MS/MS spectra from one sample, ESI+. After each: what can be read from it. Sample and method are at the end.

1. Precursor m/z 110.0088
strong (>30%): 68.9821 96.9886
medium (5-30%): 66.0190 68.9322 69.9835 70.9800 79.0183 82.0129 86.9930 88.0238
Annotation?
Reads as magnesium adduct ion (MgC3H4NO2+). RT 64 s.

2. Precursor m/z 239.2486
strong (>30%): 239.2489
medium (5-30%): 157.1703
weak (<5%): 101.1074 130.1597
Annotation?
Ion C15H31N2+, likely [M+H]+ of C15H30N2; structure open. Class: Organonitrogen compounds. RT 709 s.
Annotated peaks: 101.1074: C5H13N2+ (C10H18 lost) | 130.1597: C8H20N+ (C7H11N lost) | 157.1703: C9H21N2+ (C6H10 lost) | 239.2489: precursor
Chance of each structure for C15H30N2 [M+H]+: 0.18 CCCCN(C=NC1CCCCC1)CCCC (in silico) | 0.82 something else

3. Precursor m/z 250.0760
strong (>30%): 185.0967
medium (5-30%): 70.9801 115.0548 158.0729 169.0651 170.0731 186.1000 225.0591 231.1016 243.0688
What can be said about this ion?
Reads as calcium adduct ion (CaC11H16NO3+). RT 740 s.

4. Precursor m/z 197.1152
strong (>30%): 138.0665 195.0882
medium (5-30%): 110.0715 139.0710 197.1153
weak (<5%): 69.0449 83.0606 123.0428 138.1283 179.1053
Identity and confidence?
Fragments with one fitting formula: 138.0665 C6H8N3O+, 110.0715 C5H8N3+. RT 434 s.

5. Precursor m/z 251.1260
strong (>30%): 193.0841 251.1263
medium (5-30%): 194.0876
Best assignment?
Ion C12H20NaO4+, likely [M+Na]+ of C12H20O4; structure open. RT 455 s.
Annotated peaks: 193.0841: C9H14NaO3+ (C3H6O lost) | 251.1263: precursor

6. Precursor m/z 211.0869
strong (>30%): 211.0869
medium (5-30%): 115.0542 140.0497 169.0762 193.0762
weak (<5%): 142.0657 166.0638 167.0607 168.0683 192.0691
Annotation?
[M+H]+ of C13H10N2O; a weak lead is 1-acetyl beta carboline, CC(=O)c1nccc2c1[nH]c1ccccc12 or something close to it. RT 723 s.
Annotated peaks: 115.0542: C9H7+ (C4H4N2O lost) | 140.0497: C10H6N+ (C3H5NO lost) | 142.0657: C10H8N+ (C3H3NO lost) | 167.0607: C11H7N2+ (C2H4O lost) | 168.0683: C11H8N2+• | 169.0762: C11H9N2+ (C2H2O lost) | 192.0691: C13H8N2+• | 193.0762: C13H9N2+ (H2O lost) | 211.0869: precursor
Chance of each structure for C13H10N2O [M+H]+: 0.48 1-acetyl beta carboline, CC(=O)c1nccc2c1[nH]c1ccccc12 | 0.06 1-(1H-perimidin-2-yl)ethanone, CC(=O)C1=Nc2cccc3cccc(c23)N1 | 0.03 1-(9H-pyrido[3,4-b]indol-4-yl)ethanone, CC(=O)c1cncc2[nH]c3ccccc3c12 | 0.43 something else

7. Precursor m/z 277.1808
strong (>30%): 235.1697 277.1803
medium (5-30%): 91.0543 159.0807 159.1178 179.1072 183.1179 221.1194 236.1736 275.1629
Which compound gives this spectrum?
Ion C17H25O3+, likely [M+H]+ of C17H24O3; structure open. RT 775 s.
Annotated peaks: 91.0543: C7H7+ (C10H18O3 lost) | 159.0807: C11H11O+ (C6H14O2 lost) | 159.1178: C12H15+ (C5H10O3 lost) | 179.1072: C11H15O2+ (C6H10O lost) | 183.1179: C14H15+ (C3H10O3 lost) | 235.1697: C15H23O2+ (C2H2O lost) | 277.1803: precursor
Chance of each structure for C17H24O3 [M+H]+: 0.10 (2,6-ditert-butyl-4-formylphenyl) acetate, CC(=O)Oc1c(C(C)(C)C)cc(C=O)cc1C(C)(C)C | 0.04 (3,6-ditert-butyl-2-formylphenyl) acetate, CC(=O)Oc1c(C(C)(C)C)ccc(C(C)(C)C)c1C=O | 0.04 C=C1C(C2C(CCC(C)=O)C2(C)C)=CCC1OC(C)=O | 0.82 something else

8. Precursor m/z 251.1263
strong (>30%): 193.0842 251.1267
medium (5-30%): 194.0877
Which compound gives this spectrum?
Ion formula probably C12H20NaO4+. RT 453 s.
Annotated peaks: 193.0842: C9H14NaO3+ (C3H6O lost) | 251.1267: precursor

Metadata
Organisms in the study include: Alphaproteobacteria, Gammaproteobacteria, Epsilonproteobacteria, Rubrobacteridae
Mass spectrometer: maXis
Preparation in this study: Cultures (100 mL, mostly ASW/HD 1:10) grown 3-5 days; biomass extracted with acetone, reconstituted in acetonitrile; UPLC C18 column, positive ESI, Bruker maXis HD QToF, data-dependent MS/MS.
Sample metadata: material: bacterial cells; extract: acetone extract of biomass; method: C18 reversed phase, positive ESI, maXis QToF
Title: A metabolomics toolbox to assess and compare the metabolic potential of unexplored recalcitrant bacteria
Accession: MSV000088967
